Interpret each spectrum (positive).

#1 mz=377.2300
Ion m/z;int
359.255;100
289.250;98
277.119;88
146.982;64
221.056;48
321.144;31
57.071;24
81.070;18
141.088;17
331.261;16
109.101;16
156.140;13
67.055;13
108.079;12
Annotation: Not annotated. RT 2.6 min.

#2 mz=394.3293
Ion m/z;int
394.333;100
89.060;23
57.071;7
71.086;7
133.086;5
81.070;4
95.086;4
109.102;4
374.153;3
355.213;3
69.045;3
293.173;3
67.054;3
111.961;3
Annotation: Not annotated. RT 2.6 min.

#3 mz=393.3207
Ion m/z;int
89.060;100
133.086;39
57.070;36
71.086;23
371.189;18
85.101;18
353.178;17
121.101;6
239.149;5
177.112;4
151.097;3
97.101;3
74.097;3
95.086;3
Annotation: [M+H]+ of C21H44O6; a weak lead is 2-[2-[2-[2-(2-undecoxyethoxy)ethoxy]ethoxy]ethoxy]ethanol, CCCCCCCCCCCOCCOCCOCCOCCOCCO or something close to it. Estimated probability 0.70. RT 2.6 min.
Assigned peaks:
239.149 = C10H23O6+ (C11H22 lost)
121.101 = C9H13+
85.101 = C6H13+
71.086 = C5H11+
57.070 = C4H9+
Ranked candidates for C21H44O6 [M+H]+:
2-[2-[2-[2-(2-undecoxyethoxy)ethoxy]ethoxy]ethoxy]ethanol, CCCCCCCCCCCOCCOCCOCCOCCOCCO (0.70)
other (0.30)

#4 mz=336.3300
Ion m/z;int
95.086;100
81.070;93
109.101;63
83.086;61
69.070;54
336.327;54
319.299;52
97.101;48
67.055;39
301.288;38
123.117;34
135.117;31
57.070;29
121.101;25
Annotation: No confident match or formula. RT 2.7 min.

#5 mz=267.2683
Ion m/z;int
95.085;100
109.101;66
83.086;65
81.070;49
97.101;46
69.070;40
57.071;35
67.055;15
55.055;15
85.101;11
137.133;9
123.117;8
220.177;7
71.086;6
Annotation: Tentatively the lipid FOH 18:2 (C18H34O, [M+H]+). Estimated probability 0.53. RT 2.7 min.
Assigned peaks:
137.133 = C10H17+ (C8H18O lost)
123.117 = C9H15+ (C9H20O lost)
109.101 = C8H13+ (C10H22O lost)
97.101 = C7H13+ (C11H22O lost)
95.085 = C7H11+ (C11H24O lost)
85.101 = C6H13+ (C12H22O lost)
83.086 = C6H11+ (C12H24O lost)
81.070 = C6H9+ (C12H26O lost)
71.086 = C5H11+ (C13H24O lost)
69.070 = C5H9+ (C13H26O lost)
67.055 = C5H7+
57.071 = C4H9+
55.055 = C4H7+

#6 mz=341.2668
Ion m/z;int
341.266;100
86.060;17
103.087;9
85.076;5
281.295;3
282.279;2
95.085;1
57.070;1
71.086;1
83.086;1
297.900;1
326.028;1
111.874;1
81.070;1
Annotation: Tentative composition C18H38NaO4+. Another ion of the same compound would help confirm this. RT 2.7 min.

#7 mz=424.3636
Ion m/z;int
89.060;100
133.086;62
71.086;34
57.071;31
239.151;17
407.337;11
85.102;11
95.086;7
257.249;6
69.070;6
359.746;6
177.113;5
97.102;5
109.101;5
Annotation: [M+NH4]+ of C22H46O6; a weak lead is Laureth-5, CCCCCCCCCCCCOCCOCCOCCOCCOCCO or something close to it. Class: Organooxygen compounds. Estimated probability 0.68. RT 2.7 min.
Assigned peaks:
407.337 = C22H47O6+ (NH3 lost)
109.101 = C8H13+
97.102 = C7H13+
95.086 = C7H11+
85.102 = C6H13+
71.086 = C5H11+
69.070 = C5H9+
57.071 = C4H9+
Ranked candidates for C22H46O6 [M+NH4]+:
Laureth-5, CCCCCCCCCCCCOCCOCCOCCOCCOCCO (0.68)
CCCCCC(C)CCCCCOCCOCCOCCOCCOCCO (0.07)
CCCCCCCCC(C)CCOCCOCCOCCOCCOCCO (0.06)
CCCCCCC(C)CCCCOCCOCCOCCOCCOCCO (0.03)
other (0.16)

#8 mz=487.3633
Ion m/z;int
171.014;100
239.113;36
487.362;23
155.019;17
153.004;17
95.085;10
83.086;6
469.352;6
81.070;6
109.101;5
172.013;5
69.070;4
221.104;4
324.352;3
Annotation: Tentative composition C25H52NaO7+. Another ion of the same compound would help confirm this. Some main peaks are unassigned, so the spectrum may be mixed. RT 2.7 min.

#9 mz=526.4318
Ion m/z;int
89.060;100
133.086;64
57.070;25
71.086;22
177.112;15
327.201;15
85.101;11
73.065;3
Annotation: [M+NH4]+ of C27H56O8; probably CCCCCCCCCCCCCOCCOCCOCCOCCOCCOCCOCCO or a near isomer. Estimated probability 0.70. RT 2.7 min.
Assigned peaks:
327.201 = C14H31O8+ (C13H29N lost)
85.101 = C6H13+
71.086 = C5H11+
57.070 = C4H9+
Ranked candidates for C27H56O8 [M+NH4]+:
CCCCCCCCCCCCCOCCOCCOCCOCCOCCOCCOCCO (0.70)
CC(C)CCCCCCCCCCOCCOCCOCCOCCOCCOCCOCCO (0.04)
other (0.26)

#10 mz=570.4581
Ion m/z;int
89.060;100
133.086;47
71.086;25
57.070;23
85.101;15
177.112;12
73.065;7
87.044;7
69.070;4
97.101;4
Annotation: [M+NH4]+ of C29H60O9; a weak lead is CCCCCCCCCCCCCOCCOCCOCCOCCOCCOCCOCCOCCO or something close to it. Class: Organooxygen compounds. Estimated probability 0.52. RT 2.7 min.
Assigned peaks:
177.112 = C8H17O4+
133.086 = C6H13O3+
89.060 = C4H9O2+
87.044 = C4H7O2+
85.101 = C6H13+
73.065 = C4H9O+
71.086 = C5H11+
57.070 = C4H9+
Ranked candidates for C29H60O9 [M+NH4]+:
CCCCCCCCCCCCCOCCOCCOCCOCCOCCOCCOCCOCCO (0.41)
CC(C)CCCCCCCCCCOCCOCCOCCOCCOCCOCCOCCOCCO (0.10)
other (0.49)

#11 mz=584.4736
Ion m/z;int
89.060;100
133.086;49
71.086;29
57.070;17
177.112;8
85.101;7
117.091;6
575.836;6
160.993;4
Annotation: [M+NH4]+ of C30H62O9; a weak lead is CCCCCCCCCCCCCCOCCOCCOCCOCCOCCOCCOCCOCCO or something close to it. Estimated probability 0.60. RT 2.8 min.
Assigned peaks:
177.112 = C8H17O4+
160.993 = CH5O9+
133.086 = C6H13O3+
117.091 = C6H13O2+
89.060 = C4H9O2+
85.101 = C6H13+
71.086 = C5H11+
57.070 = C4H9+
Ranked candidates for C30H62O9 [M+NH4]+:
CCCCCCCCCCCCCCOCCOCCOCCOCCOCCOCCOCCOCCO (0.60)
other (0.40)

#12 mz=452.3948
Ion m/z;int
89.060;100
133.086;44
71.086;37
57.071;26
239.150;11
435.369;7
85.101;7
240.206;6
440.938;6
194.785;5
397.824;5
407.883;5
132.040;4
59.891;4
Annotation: [M+NH4]+ of C24H50O6; a weak lead is CCCCCCCCCCCCCCOCCOCCOCCOCCOCCO or something close to it. Estimated probability 0.53. RT 2.8 min.
Assigned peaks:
435.369 = C24H51O6+ (NH3 lost)
239.150 = C10H23O6+
85.101 = C6H13+
71.086 = C5H11+
57.071 = C4H9+
Ranked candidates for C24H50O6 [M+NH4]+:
CCCCCCCCCCCCCCOCCOCCOCCOCCOCCO (0.53)
other (0.47)

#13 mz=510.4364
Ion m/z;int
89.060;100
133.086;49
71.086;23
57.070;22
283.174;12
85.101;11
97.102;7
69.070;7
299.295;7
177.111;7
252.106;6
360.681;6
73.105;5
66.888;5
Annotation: [M+NH4]+ of C27H56O7; a weak lead is CCCCCCCCCCCCCCCOCCOCCOCCOCCOCCOCCO or something close to it. Estimated probability 0.64. RT 2.9 min.
Assigned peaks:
283.174 = C12H27O7+
97.102 = C7H13+
85.101 = C6H13+
71.086 = C5H11+
69.070 = C5H9+
57.070 = C4H9+
Ranked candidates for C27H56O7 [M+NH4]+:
CCCCCCCCCCCCCCCOCCOCCOCCOCCOCCOCCO (0.64)
other (0.36)

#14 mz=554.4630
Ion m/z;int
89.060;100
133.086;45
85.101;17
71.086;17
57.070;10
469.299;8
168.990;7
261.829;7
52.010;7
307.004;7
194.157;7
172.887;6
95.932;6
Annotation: [M+NH4]+ of C29H60O8; a weak lead is CCCCCCCCCCCCCCCOCCOCCOCCOCCOCCOCCOCCO or something close to it. Class: Organooxygen compounds. Estimated probability 0.60. RT 2.9 min.
Assigned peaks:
85.101 = C6H13+
71.086 = C5H11+
57.070 = C4H9+
Ranked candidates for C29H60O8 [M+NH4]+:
CCCCCCCCCCCCCCCOCCOCCOCCOCCOCCOCCOCCO (0.60)
other (0.40)

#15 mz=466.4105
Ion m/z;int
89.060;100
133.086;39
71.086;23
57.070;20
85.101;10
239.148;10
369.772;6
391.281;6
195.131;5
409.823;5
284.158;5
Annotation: [M+NH4]+ of C25H52O6; a weak lead is CCCCCCCCCCCCCCCOCCOCCOCCOCCOCCO or something close to it. Class: Organooxygen compounds. Estimated probability 0.54. RT 2.9 min.
Assigned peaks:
239.148 = C10H23O6+
85.101 = C6H13+
71.086 = C5H11+
57.070 = C4H9+
Ranked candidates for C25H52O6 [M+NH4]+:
CCCCCCCCCCCCCCCOCCOCCOCCOCCOCCO (0.54)
other (0.46)

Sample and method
Instrument: Q Exactive
Sample: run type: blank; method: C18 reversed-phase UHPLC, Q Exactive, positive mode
Dataset: SEED - Rat Cecum
